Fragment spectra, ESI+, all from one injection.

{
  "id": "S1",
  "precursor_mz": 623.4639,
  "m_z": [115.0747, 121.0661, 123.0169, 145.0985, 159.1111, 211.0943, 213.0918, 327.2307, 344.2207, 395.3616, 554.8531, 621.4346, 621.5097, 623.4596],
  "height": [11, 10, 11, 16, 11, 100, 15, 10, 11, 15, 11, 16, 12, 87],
  "ion": ["C6H11O2+", "", "", "", "", "C9H16NaO4+", "", "C22H31O2+", "", "", "", "", "", "C38H64NaO5+ (precursor)"]
}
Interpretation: Ion formula probably C38H64NaO5+. This ion alone may not settle the call. (p = 0.72). It comes off at 11.2 min.

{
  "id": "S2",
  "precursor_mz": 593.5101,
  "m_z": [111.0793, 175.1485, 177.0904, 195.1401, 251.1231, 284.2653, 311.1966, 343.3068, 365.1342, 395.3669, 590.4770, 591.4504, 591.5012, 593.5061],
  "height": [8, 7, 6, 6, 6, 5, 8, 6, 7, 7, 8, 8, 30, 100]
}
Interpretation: Ion formula probably C35H70NaO5+. This ion alone may not settle the call. It comes off at 11.5 min.

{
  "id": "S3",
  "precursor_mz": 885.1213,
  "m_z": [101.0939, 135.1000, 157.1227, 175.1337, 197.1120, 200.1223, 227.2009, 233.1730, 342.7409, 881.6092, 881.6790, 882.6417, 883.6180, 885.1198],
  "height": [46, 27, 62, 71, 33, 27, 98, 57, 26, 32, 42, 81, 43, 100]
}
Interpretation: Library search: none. No confident formula. Low-mass fragments fit 157.1227 C9H17O2+. It comes off at 11.1 min.

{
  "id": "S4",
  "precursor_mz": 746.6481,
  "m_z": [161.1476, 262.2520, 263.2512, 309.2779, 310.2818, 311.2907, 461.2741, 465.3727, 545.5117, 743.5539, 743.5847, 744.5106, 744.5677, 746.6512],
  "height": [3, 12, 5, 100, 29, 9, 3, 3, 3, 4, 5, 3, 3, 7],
  "ion": ["", "C18H32N+", "", "C20H37O2+", "", "", "", "", "", "", "", "", "", "C43H88NO8+ (precursor)"]
}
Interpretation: Ion formula probably C43H88NO8+. This ion alone may not settle the call. (p = 0.58). It comes off at 11.0 min.

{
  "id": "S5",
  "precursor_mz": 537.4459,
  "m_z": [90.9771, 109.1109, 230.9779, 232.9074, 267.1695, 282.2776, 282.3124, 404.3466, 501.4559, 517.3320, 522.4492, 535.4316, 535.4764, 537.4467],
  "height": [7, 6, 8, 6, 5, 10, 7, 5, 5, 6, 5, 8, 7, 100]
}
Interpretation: Ion formula probably C31H62NaO5+. This ion alone may not settle the call. It comes off at 11.6 min.

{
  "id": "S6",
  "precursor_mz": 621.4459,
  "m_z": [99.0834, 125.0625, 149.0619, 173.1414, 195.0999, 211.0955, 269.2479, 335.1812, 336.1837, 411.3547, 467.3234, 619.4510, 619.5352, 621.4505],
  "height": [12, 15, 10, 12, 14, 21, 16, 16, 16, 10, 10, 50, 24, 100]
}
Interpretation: Ion formula probably C38H62NaO5+. This ion alone may not settle the call. It comes off at 11.0 min.

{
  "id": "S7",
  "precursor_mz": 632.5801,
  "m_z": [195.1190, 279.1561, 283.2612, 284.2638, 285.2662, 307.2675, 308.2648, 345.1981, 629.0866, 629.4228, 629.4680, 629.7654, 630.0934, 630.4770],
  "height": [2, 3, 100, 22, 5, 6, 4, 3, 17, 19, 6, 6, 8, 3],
  "ion": ["", "", "C18H35O2+", "", "", "", "", "", "", "", "", "", "", ""]
}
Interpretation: Ion formula probably C37H78NO6+. (p = 0.62). It comes off at 11.4 min.
Chance of each structure for C37H74O6 [M+NH4]+: 0.49 CCCCCCCCCCCCCCCC(=O)OCCOCCOCCOCCOCCCCCCCCCCCCC; 0.51 none of these

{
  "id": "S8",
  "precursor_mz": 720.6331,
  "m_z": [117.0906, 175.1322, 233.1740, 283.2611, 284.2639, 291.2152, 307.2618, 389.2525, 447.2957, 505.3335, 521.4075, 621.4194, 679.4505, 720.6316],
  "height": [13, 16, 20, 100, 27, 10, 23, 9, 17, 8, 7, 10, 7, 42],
  "ion": ["C6H13O2+", "C9H19O3+", "C12H25O4+", "C18H35O2+", "", "C15H31O5+", "C20H35O2+", "C20H37O7+", "", "", "", "", "", "C41H86NO8+ (precursor)"]
}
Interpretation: Tentatively CCCCCCCCCCCCCCCC(=O)OCCOCCOCCOCCOCCOCCOCCCCCCCCCCCCC or a related isomer (C41H82O8, [M+NH4]+). This scan alone may not settle the call. (p = 0.59). It comes off at 11.2 min.
Chance of each structure for C41H82O8 [M+NH4]+: 0.59 CCCCCCCCCCCCCCCC(=O)OCCOCCOCCOCCOCCOCCOCCCCCCCCCCCCC; 0.41 none of these

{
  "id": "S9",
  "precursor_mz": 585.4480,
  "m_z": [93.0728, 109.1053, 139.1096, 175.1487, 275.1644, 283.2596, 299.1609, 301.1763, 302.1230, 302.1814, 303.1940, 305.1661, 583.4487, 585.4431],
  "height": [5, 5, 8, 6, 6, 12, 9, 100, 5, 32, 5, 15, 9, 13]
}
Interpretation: Ion formula probably C37H61O5+. This scan alone may not settle the call. Much of the strong signal is not assigned to this ion. It comes off at 11.1 min.

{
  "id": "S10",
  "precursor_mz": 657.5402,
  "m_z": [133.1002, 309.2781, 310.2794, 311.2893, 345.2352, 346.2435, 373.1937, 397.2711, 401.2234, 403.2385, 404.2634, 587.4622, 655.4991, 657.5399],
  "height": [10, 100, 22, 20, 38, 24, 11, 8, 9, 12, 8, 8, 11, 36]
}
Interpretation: Ion formula probably C40H74NaO5+. Much of the strong signal is not assigned to this ion. It comes off at 11.2 min.

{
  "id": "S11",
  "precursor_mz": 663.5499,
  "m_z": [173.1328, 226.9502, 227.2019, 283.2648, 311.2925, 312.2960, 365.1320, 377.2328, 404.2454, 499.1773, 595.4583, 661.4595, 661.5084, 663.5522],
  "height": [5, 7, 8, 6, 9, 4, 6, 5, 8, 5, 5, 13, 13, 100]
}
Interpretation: Ion formula probably C41H75O6+. This scan alone may not settle the call. It comes off at 11.1 min.

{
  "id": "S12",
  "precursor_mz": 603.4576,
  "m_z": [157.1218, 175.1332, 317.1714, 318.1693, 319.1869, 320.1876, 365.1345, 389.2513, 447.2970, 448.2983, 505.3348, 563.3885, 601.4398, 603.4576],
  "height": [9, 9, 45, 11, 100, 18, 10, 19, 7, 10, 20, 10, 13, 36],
  "ion": ["C9H17O2+", "C9H19O3+", "C17H26NaO4+", "", "C17H28NaO4+", "", "", "", "", "", "", "", "", "C35H64NaO6+ (precursor)"]
}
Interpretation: Ion formula probably C35H64NaO6+. (p = 0.60). It comes off at 11.0 min.
Chance of each structure for C35H64O6 [M+Na]+: 0.10 Giganin, CCCCCCCCCCCCCCC(O)C(O)CCC=CCCC(O)CCCCCC(O)CC1=CC(C)OC1=O; 0.05 Murisolin, CCCCCCCCCCCCC(O)C1CCC(C(O)CCCCCCCCCCC(O)CC2=CC(C)OC2=O)O1; 0.04 CCCCCCCCCCCCCCC(O)C1CC(O)C(CCCCCCCCCC(O)CC2=CC(C)OC2=O)O1; 0.04 Corossoline, CCCCCCCCCCCCC(O)C1CCC(C(O)CCCCC(O)CCCCCCCC2=CC(C)OC2=O)O1; 0.03 Longifolicin, CCCCCCCCCCCCCCC(O)C1CCC(C(O)CCC(O)CCCCCCCC2=CC(C)OC2=O)O1; 0.74 none of these

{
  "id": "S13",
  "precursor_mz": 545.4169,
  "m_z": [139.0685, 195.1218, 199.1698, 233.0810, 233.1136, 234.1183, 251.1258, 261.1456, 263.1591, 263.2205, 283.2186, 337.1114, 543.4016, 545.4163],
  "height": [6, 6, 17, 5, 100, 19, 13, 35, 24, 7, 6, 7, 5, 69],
  "ion": ["", "C8H19O5+", "", "", "C12H18NaO3+", "", "", "C14H22NaO3+", "", "C14H31O4+", "", "", "", "C32H58NaO5+ (precursor)"]
}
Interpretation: C32H58NaO5+; most likely C32H58O5 as [M+Na]+. No structure assigned. This scan alone may not settle the call. (p = 0.74). It comes off at 11.0 min.

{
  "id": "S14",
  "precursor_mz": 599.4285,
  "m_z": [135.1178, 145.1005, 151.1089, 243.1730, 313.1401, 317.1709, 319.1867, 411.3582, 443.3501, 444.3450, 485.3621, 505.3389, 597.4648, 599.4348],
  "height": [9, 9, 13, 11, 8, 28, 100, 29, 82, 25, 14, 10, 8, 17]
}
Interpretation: Ion formula probably C37H59O6+. This scan alone may not settle the call. It comes off at 11.1 min.

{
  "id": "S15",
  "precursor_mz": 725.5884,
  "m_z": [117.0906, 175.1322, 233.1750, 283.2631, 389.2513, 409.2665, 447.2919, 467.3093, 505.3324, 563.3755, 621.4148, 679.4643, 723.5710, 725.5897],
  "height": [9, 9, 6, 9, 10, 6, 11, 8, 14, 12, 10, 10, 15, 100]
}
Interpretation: Ion formula probably C41H82NaO8+. This ion alone may not settle the call. It comes off at 11.0 min.

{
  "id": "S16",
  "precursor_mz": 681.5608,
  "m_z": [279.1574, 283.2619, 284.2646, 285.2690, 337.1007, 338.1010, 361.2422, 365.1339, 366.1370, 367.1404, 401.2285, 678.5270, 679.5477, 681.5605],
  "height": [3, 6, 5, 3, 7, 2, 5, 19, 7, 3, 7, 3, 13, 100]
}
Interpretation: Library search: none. No confident formula. It comes off at 11.4 min.

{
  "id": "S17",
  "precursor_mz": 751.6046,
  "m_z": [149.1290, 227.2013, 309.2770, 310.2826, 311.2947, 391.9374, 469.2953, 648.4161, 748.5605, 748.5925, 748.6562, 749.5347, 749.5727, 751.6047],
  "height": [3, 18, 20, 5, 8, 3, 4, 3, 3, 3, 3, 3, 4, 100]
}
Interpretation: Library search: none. No confident formula. It comes off at 11.6 min.

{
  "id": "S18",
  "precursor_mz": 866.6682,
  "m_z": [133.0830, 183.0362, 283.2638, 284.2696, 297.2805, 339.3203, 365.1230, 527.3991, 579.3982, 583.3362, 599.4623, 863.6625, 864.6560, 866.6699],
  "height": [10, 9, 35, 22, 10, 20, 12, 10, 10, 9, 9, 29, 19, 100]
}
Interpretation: Ion formula probably C48H93NNaO10+. This ion alone may not settle the call. It comes off at 11.5 min.

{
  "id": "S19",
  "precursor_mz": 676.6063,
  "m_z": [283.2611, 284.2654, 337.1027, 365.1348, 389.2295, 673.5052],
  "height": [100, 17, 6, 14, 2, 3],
  "ion": ["C18H35O2+", "", "", "", "", ""]
}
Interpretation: [M+NH4]+ of C39H78O7; probably CCCCCCCCCCCCCCCC(=O)OCCOCCOCCOCCOCCOCCCCCCCCCCCCC or a near isomer. (p = 0.72). It comes off at 11.5 min.
Chance of each structure for C39H78O7 [M+NH4]+: 0.72 CCCCCCCCCCCCCCCC(=O)OCCOCCOCCOCCOCCOCCCCCCCCCCCCC; 0.28 none of these

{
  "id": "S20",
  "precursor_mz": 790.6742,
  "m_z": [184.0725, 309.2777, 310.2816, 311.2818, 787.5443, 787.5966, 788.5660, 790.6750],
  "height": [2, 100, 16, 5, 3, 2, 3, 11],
  "ion": ["", "C20H37O2+", "", "", "", "", "", "C45H92NO9+ (precursor)"]
}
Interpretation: C45H92NO9+; most likely C45H88O9 as [M+NH4]+. No structure assigned. (p = 0.76). It comes off at 11.3 min.
Chance of each structure for C45H88O9 [M+NH4]+: 0.20 CCCCCCCCC=CCCCCCCCC(=O)OCCOCCOCCOCCOCCOCCOCCOCCCCCCCCCCCCC (in silico); 0.80 none of these

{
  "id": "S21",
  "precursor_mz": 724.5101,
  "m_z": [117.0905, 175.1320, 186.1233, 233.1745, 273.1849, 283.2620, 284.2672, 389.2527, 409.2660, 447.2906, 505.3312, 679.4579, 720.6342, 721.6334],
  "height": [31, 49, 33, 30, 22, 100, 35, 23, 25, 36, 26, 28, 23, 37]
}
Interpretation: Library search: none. No confident formula. It comes off at 11.2 min.

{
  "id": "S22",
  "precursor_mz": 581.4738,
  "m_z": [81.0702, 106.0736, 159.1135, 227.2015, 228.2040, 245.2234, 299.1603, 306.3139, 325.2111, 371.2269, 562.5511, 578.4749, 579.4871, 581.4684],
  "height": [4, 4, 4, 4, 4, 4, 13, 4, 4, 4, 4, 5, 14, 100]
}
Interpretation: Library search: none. No confident formula. Low-mass fragments fit 81.0702 C6H9+. It comes off at 11.5 min.

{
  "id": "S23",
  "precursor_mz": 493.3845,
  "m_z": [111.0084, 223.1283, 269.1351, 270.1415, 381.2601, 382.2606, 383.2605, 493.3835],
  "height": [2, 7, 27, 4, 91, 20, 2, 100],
  "ion": ["", "", "C12H22NaO5+", "", "C20H38NaO5+", "", "", "C28H54NaO5+ (precursor)"]
}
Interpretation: C28H54NaO5+; most likely C28H54O5 as [M+Na]+. No structure assigned. This scan alone may not settle the call. (p = 0.88). It comes off at 11.2 min.

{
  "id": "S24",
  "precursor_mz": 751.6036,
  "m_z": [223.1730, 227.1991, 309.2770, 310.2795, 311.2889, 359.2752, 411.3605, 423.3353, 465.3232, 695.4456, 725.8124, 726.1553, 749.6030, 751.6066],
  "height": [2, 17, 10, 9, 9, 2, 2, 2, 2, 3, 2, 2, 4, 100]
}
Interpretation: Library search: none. No confident formula. It comes off at 11.1 min.

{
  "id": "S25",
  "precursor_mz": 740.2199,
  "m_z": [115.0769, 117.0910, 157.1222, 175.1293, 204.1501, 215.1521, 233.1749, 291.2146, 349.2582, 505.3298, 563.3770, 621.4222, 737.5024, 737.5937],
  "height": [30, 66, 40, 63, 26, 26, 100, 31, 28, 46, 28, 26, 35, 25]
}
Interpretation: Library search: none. No confident formula. Low-mass fragments fit 157.1222 C9H17O2+, 117.0910 C6H13O2+. It comes off at 11.5 min.

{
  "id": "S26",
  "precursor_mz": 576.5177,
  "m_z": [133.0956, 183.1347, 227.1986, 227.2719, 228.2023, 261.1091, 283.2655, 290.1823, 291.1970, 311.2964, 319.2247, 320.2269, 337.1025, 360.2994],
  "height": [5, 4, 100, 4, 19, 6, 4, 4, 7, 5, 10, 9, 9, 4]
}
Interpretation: Composition C33H70NO6+; not identified further. This scan alone may not settle the call. It comes off at 11.5 min.

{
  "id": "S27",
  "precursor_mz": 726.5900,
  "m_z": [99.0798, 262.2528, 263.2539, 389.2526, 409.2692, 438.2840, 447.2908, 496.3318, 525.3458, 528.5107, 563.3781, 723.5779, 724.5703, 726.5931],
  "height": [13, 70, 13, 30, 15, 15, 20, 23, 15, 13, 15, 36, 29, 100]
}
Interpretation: Ion formula probably C42H80NO8+. This scan alone may not settle the call. It comes off at 11.3 min.

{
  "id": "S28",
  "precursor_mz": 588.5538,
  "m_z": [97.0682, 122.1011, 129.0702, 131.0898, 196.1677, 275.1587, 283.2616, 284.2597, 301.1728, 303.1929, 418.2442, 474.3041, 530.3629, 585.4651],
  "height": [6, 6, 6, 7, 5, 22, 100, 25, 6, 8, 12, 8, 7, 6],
  "ion": ["", "", "C10H9+", "", "", "", "C18H35O2+", "", "", "", "", "", "", ""]
}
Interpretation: C35H74NO5+; most likely C35H70O5 as [M+NH4]+. No structure assigned. This scan alone may not settle the call. (p = 0.83). It comes off at 11.6 min.
Chance of each structure for C35H70O5 [M+NH4]+: 0.42 2-[2-(2-tridecoxyethoxy)ethoxy]ethyl hexadecanoate, CCCCCCCCCCCCCCCC(=O)OCCOCCOCCOCCCCCCCCCCCCC; 0.58 none of these

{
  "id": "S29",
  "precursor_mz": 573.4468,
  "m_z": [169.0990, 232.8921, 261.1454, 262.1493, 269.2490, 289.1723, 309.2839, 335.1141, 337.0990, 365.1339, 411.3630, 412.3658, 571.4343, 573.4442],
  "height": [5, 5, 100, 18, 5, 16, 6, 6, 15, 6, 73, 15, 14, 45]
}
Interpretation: Ion formula probably C36H61O5+. This scan alone may not settle the call. Much of the strong signal is not assigned to this ion. It comes off at 11.2 min.

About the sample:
Organism: Homo sapiens
Instrument: maXis
Study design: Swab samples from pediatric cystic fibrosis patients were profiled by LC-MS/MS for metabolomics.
Sample: method: maXis LC-MS/MS; clinical group: pediatric cystic fibrosis
Dataset: Pediatric CF samples
Keywords: Cystic fibrosis, pediatric
